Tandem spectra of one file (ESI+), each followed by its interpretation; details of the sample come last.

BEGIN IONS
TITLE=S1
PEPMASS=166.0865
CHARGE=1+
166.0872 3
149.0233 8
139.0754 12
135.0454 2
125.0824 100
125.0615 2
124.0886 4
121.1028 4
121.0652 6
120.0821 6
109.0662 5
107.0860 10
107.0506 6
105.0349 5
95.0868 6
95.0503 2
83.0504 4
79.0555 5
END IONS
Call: Tentative composition C9H12NO2+. Elutes at 15 s.

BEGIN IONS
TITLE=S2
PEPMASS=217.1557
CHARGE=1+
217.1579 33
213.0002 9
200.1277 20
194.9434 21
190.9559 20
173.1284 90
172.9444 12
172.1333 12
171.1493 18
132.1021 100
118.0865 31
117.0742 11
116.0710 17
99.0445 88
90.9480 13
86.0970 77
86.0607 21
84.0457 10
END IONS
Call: Tentative composition C10H21N2O3+. A better scan would help confirm this. Elutes at 31 s.
Fragment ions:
- 200.1277 C10H18NO3+ (loss of NH3)
- 173.1284 C8H17N2O2+ (loss of C2H4O)
- 172.1333 C9H18NO2+ (loss of CH3NO)
- 171.1493 C9H19N2O+ (loss of CH2O2)
- 132.1021 C6H14NO2+ (loss of C4H7NO)
- 118.0865 C5H12NO2+ (loss of C5H9NO)
- 116.0710 C5H10NO2+ (loss of C5H11NO)
- 99.0445 C5H7O2+ (loss of C5H14N2O)
- 86.0970 C5H12N+ (loss of C5H9NO3)
- 86.0607 C4H8NO+ (loss of C6H13NO2)

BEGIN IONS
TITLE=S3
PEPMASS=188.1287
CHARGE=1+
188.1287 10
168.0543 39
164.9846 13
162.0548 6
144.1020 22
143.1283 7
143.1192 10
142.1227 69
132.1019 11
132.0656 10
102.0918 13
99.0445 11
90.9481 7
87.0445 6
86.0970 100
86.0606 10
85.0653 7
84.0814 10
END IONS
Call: C9H18NO3+; most likely C9H17NO3 as [M+H]+. No structure assigned. Elutes at 32 s.
Fragment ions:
- 188.1287 C9H18NO3+ (precursor)
- 144.1020 C7H14NO2+ (loss of C2H4O)
- 142.1227 C8H16NO+ (loss of CH2O2)
- 132.1019 C6H14NO2+ (loss of C3H4O)
- 132.0656 C5H10NO3+ (loss of C4H8)
- 102.0918 C5H12NO+ (loss of C4H6O2)
- 99.0445 C5H7O2+ (loss of C4H11NO)
- 87.0445 C4H7O2+ (loss of C5H11NO)
- 86.0970 C5H12N+ (loss of C4H6O3)
- 86.0606 C4H8NO+ (loss of C5H10O2)
- 85.0653 C5H9O+ (loss of C4H9NO2)
- 84.0814 C5H10N+ (loss of C4H8O3)

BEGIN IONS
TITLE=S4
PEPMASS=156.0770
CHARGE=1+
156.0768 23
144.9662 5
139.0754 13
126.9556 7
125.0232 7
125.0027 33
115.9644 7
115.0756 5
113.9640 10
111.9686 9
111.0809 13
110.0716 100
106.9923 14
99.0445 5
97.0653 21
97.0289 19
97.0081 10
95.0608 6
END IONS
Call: C6H10N3O2+; most likely C6H9N3O2 as [M+H]+. No structure assigned. A better scan would help confirm this. Elutes at 33 s.
Candidates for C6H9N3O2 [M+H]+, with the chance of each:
- 4-Amino-2,6-dimethoxypyrimidine, COc1cc(N)nc(OC)n1 0.10
- 4-amino-6-methoxy-1-methylpyrimidin-2-one, COc1cc(N)nc(=O)n1C 0.03
- other 0.87
Fragment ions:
- 156.0768 C6H10N3O2+ (precursor)
- 110.0716 C5H8N3+ (loss of CH2O2)
- 99.0445 C5H7O2+ (loss of CH3N3)
- 97.0289 C5H5O2+ (loss of CH5N3)
- 95.0608 C5H7N2+ (loss of CH3NO2)

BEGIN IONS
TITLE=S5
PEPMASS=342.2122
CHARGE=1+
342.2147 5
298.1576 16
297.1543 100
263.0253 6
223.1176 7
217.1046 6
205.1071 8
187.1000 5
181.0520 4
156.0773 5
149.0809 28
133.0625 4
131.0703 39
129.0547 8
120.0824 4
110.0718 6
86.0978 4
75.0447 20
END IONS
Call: Tentative composition C14H32NO8+. Elutes at 34 s.
Fragment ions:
- 342.2147 C14H32NO8+ (precursor)
- 297.1543 C12H25O8+ (loss of C2H7N)
- 223.1176 C9H19O6+ (loss of C5H13NO2)
- 149.0809 C6H13O4+ (loss of C8H19NO4)
- 131.0703 C6H11O3+
- 129.0547 C6H9O3+
- 75.0447 C3H7O2+

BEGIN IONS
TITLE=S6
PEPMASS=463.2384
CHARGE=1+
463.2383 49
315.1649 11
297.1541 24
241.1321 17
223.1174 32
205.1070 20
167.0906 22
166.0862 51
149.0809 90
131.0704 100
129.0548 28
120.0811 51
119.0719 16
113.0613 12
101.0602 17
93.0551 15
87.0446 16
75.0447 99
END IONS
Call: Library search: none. No confident formula. By mass alone: 131.0704 C6H11O3+, 129.0548 C6H9O3+, 120.0811 C8H10N+, 101.0602 C5H9O2+, 93.0551 C3H9O3+, 87.0446 C4H7O2+, 75.0447 C3H7O2+. Commonly read as 120.0811 (phenylalanine immonium), though other structures fit. Elutes at 34 s.

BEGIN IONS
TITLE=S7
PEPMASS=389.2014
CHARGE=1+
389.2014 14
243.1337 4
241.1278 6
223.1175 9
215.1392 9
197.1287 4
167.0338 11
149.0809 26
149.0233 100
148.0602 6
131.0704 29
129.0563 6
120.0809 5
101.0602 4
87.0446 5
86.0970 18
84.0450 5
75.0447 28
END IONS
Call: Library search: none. No confident formula. By mass alone: 131.0704 C6H11O3+, 120.0809 C8H10N+, 86.0970 C5H12N+, 84.0450 C4H6NO+, 75.0447 C3H7O2+. Commonly read as 86.0970 (leucine or isoleucine immonium), though other structures fit. Elutes at 34 s.

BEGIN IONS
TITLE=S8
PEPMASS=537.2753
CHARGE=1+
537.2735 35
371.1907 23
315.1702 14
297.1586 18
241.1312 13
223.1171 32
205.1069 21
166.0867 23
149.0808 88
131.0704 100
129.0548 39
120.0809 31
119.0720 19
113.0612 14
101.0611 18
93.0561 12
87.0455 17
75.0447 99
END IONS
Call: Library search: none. No confident formula. By mass alone: 131.0704 C6H11O3+, 129.0548 C6H9O3+, 120.0809 C8H10N+, 75.0447 C3H7O2+. Commonly read as 120.0809 (phenylalanine immonium), though other structures fit. Elutes at 35 s.

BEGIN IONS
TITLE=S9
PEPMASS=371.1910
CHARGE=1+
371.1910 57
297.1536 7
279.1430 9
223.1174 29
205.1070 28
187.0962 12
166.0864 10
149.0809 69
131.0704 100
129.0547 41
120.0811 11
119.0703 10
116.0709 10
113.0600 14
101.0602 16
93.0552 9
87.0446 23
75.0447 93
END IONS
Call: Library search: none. Ranked ion formulas (unconfirmed): C15H31O10+, score 0.77. If right, neutral C15H30O10, [M+H]+. Assuming C15H31O10+: assigned ions: 297.1536 C12H25O8+, 279.1430 C12H23O7+, 223.1174 C9H19O6+, 205.1070 C9H17O5+, 187.0962 C9H15O4+, 149.0809 C6H13O4+, 131.0704 C6H11O3+, 129.0547 C6H9O3+, 119.0703 C5H11O3+, 113.0600 C6H9O2+, 101.0602 C5H9O2+, 93.0552 C3H9O3+, 87.0446 C4H7O2+, 75.0447 C3H7O2+. Elutes at 36 s.

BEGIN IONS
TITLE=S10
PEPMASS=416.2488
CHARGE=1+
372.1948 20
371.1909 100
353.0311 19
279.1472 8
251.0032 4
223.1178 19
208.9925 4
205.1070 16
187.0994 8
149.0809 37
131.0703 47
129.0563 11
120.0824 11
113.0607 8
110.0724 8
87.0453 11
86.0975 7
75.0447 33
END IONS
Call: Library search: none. Ranked ion formulas (unconfirmed): C17H38NO10+, score 0.12. Losses from the precursor: C2H7N to 371.1909. By mass alone: 75.0447 C3H7O2+. Elutes at 37 s.

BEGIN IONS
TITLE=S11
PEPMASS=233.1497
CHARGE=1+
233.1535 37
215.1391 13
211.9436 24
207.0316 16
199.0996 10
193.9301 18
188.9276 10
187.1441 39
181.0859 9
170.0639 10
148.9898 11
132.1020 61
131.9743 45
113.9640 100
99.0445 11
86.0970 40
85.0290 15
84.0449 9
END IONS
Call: C10H21N2O4+; most likely C10H20N2O4 as [M+H]+. No structure assigned. Some main peaks are unassigned, so the spectrum may be mixed. Elutes at 38 s.

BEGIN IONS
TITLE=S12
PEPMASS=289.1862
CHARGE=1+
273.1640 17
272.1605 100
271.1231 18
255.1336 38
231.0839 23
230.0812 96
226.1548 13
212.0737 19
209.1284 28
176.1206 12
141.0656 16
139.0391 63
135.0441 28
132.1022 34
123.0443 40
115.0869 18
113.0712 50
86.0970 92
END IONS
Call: Tentative composition C12H25N4O4+. Elutes at 42 s.
Fragment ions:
- 272.1605 C12H22N3O4+ (loss of NH3)
- 226.1548 C11H20N3O2+ (loss of CH5NO2)
- 209.1284 C11H17N2O2+ (loss of CH8N2O2)
- 141.0656 C6H9N2O2+ (loss of C6H16N2O2)
- 139.0391 C7H7O3+ (loss of C5H18N4O)
- 135.0441 C8H7O2+ (loss of C4H18N4O2)
- 132.1022 C6H14NO2+ (loss of C6H11N3O2)
- 123.0443 C7H7O2+ (loss of C5H18N4O2)
- 115.0869 C5H11N2O+ (loss of C7H14N2O3)
- 113.0712 C5H9N2O+ (loss of C7H16N2O3)
- 86.0970 C5H12N+

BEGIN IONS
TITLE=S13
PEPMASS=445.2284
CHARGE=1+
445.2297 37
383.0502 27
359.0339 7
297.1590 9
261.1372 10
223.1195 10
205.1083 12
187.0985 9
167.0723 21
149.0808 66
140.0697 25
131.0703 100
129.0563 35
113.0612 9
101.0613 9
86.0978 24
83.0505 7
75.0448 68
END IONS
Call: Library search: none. No confident formula. By mass alone: 131.0703 C6H11O3+, 75.0448 C3H7O2+. Elutes at 43 s.

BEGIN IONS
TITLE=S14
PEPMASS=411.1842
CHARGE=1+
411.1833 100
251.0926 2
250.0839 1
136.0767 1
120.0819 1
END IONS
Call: C16H28N4NaO7+; most likely C16H28N4O7 as [M+Na]+. No structure assigned. This ion alone may not settle the call. Elutes at 45 s.
Fragment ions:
- 411.1833 C16H28N4NaO7+ (precursor)
- 251.0926 C13H15O5+ (loss of C3H13N4NaO2)
- 136.0767 C8H10NO+

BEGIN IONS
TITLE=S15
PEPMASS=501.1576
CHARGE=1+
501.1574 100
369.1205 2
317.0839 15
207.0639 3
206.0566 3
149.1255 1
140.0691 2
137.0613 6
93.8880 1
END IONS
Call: Tentative composition C20H30NaO13+. A better scan would help confirm this. Elutes at 46 s.
Candidates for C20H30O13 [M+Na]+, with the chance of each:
- Kelampayoside A, COc1cc(OC2OC(COC3OCC(O)(CO)C3O)C(O)C(O)C2O)cc(OC)c1OC 0.14
- COc1cc(OC2OC(COC3OCC(O)C(O)C3O)C(O)C(O)C2O)cc(OC)c1OC 0.03
- other 0.83
Fragment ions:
- 501.1574 C20H30NaO13+ (precursor)
- 317.0839 C11H18NaO9+ (loss of C9H12O4)
- 207.0639 C9H12NaO4+
- 206.0566 C11H10O4+•

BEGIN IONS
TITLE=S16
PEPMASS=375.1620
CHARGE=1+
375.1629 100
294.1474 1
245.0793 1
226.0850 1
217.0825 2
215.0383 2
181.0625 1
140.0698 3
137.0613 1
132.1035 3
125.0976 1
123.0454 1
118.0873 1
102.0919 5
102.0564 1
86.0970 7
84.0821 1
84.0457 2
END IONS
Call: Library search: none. No confident formula. By mass alone: 102.0919 C5H12NO+, 86.0970 C5H12N+. Commonly read as 86.0970 (leucine or isoleucine immonium), though other structures fit. Elutes at 61 s.

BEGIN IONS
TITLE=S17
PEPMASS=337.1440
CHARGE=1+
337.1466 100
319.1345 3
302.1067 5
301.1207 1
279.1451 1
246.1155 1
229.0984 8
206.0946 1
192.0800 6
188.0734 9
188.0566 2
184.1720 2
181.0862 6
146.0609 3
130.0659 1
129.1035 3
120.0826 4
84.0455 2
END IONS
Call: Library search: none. No confident formula. Losses from the precursor: H2O to 319.1345, H2O + NH3 to 302.1067. By mass alone: 130.0659 C9H8N+. Commonly read as 130.0659 (indole methylene), though other structures fit. Elutes at 67 s.

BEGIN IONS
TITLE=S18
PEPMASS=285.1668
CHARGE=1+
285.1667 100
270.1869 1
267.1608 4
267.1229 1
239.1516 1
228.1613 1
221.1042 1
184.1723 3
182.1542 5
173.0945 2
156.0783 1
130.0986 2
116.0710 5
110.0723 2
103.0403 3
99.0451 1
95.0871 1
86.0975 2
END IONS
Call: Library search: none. No confident formula. Elutes at 68 s.

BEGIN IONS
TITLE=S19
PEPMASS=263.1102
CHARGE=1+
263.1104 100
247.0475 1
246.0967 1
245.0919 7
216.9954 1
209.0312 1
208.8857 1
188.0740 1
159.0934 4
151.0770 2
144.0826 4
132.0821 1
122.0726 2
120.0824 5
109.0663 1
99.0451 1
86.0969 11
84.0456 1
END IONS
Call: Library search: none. No confident formula. By mass alone: 86.0969 C5H12N+. Commonly read as 86.0969 (leucine or isoleucine immonium), though other structures fit. Elutes at 80 s.

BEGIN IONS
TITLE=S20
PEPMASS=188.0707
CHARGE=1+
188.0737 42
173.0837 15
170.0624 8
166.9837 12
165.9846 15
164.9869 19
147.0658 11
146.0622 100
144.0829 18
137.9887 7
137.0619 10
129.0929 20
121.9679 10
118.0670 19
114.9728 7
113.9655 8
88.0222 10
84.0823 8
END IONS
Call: Composition C11H10NO2+; not identified further. Some main peaks are unassigned, so the spectrum may be mixed. Elutes at 83 s.

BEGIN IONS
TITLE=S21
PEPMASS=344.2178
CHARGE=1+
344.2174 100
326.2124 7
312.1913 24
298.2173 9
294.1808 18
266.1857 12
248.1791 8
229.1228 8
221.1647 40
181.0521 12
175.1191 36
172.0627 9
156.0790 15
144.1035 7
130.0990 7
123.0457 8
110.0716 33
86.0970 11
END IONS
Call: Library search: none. No confident formula. Losses from the precursor: CH4O to 312.1913. By mass alone: 86.0970 C5H12N+. Commonly read as 86.0970 (leucine or isoleucine immonium), though other structures fit. Elutes at 87 s.

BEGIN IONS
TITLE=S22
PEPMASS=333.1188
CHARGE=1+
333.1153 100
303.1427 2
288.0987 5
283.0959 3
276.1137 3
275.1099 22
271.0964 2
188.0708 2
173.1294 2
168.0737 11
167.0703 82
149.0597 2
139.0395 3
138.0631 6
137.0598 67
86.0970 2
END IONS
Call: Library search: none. Ranked ion formulas (unconfirmed): C15H17N4O5+, score 0.18. Elutes at 103 s.

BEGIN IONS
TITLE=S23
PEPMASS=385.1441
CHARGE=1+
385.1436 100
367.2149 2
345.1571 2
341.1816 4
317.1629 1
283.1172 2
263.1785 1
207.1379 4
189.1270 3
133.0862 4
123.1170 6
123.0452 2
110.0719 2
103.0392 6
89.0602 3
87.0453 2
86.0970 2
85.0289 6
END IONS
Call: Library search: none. No confident formula. By mass alone: 133.0862 C6H13O3+, 123.1170 C9H15+, 103.0392 C4H7O3+, 89.0602 C4H9O2+, 86.0970 C5H12N+, 85.0289 C4H5O2+. Commonly read as 133.0862 (polyethylene glycol unit), 89.0602 (polyethylene glycol unit), 86.0970 (leucine or isoleucine immonium), though other structures fit. Elutes at 115 s.

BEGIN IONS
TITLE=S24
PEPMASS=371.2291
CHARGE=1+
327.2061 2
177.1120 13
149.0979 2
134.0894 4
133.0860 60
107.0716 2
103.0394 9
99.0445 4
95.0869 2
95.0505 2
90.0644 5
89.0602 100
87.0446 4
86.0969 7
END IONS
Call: [M+H]+ of C16H34O9, probably Octaethylene glycol, OCCOCCOCCOCCOCCOCCOCCOCCO. Elutes at 121 s.
Candidates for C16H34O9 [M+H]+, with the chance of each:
- Octaethylene glycol, OCCOCCOCCOCCOCCOCCOCCOCCO 0.90
- other 0.10
Fragment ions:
- 177.1120 C8H17O4+ (loss of C8H18O5)
- 133.0860 C6H13O3+
- 103.0394 C4H7O3+
- 89.0602 C4H9O2+

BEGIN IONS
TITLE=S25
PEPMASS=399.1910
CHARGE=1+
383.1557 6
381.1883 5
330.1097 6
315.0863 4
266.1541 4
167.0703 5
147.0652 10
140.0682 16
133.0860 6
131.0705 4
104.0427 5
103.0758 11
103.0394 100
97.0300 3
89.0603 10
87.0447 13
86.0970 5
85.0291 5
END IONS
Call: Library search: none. No confident formula. By mass alone: 133.0860 C6H13O3+, 103.0758 C5H11O2+, 103.0394 C4H7O3+, 89.0603 C4H9O2+, 87.0447 C4H7O2+, 86.0970 C5H12N+. Elutes at 126 s.

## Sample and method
Listed for the study as a whole: Homo sapiens, environmental samples
Mass spectrometer: Orbitrap (Q-Exactive)
Preparation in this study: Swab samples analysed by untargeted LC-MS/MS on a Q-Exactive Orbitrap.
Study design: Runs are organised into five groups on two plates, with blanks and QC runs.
Material: swab
